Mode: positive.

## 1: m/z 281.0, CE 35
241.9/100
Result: Reads as inorganic or metal-containing ion. Estimated probability 0.65. RT = 9.7 min

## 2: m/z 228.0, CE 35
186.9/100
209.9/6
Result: Reads as inorganic or metal-containing ion. Estimated probability 0.65. RT = 8.9 min

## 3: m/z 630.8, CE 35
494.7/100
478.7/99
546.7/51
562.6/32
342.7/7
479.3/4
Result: Reads as inorganic or metal-containing ion. Estimated probability 0.65. RT = 10.7 min

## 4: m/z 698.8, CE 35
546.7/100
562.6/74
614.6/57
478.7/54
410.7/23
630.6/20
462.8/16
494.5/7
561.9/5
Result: Reads as inorganic or metal-containing ion. Estimated probability 0.65. RT = 10.7 min

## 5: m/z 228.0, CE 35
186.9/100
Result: Reads as inorganic or metal-containing ion. This scan alone may not settle the call. Estimated probability 0.78. RT = 8.1 min

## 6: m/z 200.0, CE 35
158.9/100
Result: Reads as inorganic or metal-containing ion. Estimated probability 0.65. RT = 8.5 min

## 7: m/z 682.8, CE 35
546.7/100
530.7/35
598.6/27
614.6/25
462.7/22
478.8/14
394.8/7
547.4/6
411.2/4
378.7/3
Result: Reads as inorganic or metal-containing ion. Estimated probability 0.65. RT = 10.5 min

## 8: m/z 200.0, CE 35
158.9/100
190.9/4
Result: Reads as inorganic or metal-containing ion. Estimated probability 0.65. RT = 8.9 min

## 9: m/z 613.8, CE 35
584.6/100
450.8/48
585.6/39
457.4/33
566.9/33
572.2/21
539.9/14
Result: Reads as inorganic or metal-containing ion. Estimated probability 0.65. RT = 8.3 min

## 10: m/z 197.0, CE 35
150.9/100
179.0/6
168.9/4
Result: Reads as inorganic or metal-containing ion. Estimated probability 0.65. RT = 9.6 min

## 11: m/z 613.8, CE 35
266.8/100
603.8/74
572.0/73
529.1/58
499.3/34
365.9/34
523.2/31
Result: Reads as inorganic or metal-containing ion. Estimated probability 0.65. RT = 10.0 min

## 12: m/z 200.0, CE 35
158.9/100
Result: Reads as inorganic or metal-containing ion. Estimated probability 0.65. RT = 10.3 min

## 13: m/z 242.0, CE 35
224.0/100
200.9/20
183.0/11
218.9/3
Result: Reads as inorganic or metal-containing ion. This scan alone may not settle the call. Estimated probability 0.78. RT = 9.3 min

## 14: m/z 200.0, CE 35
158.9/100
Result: Reads as inorganic or metal-containing ion. Estimated probability 0.65. RT = 8.6 min

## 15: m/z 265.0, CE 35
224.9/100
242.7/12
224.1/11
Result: Reads as inorganic or metal-containing ion. Estimated probability 0.80. RT = 9.3 min

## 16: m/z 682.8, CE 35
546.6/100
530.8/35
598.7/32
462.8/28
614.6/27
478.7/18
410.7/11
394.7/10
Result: Reads as inorganic or metal-containing ion. Estimated probability 0.65. RT = 10.5 min

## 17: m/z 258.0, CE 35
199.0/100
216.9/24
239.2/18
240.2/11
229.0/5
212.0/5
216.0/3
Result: Reads as inorganic or metal-containing ion. Estimated probability 0.80. RT = 9.5 min

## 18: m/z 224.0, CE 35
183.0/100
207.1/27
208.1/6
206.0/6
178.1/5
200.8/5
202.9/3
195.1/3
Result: Reads as inorganic or metal-containing ion. This scan alone may not settle the call. Estimated probability 0.78. RT = 8.3 min

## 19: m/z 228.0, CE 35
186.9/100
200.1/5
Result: Reads as inorganic or metal-containing ion. Estimated probability 0.65. RT = 9.1 min

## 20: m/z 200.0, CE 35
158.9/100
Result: Reads as inorganic or metal-containing ion. Estimated probability 0.65. RT = 8.1 min

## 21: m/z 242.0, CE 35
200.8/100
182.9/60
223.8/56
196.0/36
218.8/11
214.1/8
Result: Reads as inorganic or metal-containing ion. Estimated probability 0.65. RT = 9.4 min

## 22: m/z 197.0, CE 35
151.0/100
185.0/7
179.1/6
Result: Reads as inorganic or metal-containing ion. Estimated probability 0.65. RT = 9.7 min

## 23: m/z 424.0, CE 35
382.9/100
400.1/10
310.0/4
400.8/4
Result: Reads as inorganic or metal-containing ion. Estimated probability 0.65. RT = 9.4 min

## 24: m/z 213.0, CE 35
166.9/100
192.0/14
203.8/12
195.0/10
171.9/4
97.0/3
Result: Reads as inorganic or metal-containing ion. Estimated probability 0.65. RT = 9.9 min

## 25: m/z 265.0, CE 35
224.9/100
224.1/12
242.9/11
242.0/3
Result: Reads as inorganic or metal-containing ion. Estimated probability 0.65. RT = 9.4 min

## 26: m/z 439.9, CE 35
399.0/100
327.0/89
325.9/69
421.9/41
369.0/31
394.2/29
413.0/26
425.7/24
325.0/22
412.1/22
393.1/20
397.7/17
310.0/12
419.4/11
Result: Reads as inorganic or metal-containing ion. Estimated probability 0.65. RT = 9.7 min

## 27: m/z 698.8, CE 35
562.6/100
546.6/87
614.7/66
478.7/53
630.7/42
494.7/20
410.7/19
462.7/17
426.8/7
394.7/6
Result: Reads as inorganic or metal-containing ion. Estimated probability 0.65. RT = 10.5 min

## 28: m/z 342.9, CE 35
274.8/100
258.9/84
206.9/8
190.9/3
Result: Reads as inorganic or metal-containing ion. Estimated probability 0.65. RT = 10.8 min

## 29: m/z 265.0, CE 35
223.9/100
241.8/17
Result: Reads as inorganic or metal-containing ion. Estimated probability 0.65. RT = 9.2 min

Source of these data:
Listed for the study as a whole: food metagenome, blank sample
Instrument: LTQ-FT (Thermo Fisher Scientific)
Sample metadata: organism: food metagenome; food: Liquid milk
Dataset: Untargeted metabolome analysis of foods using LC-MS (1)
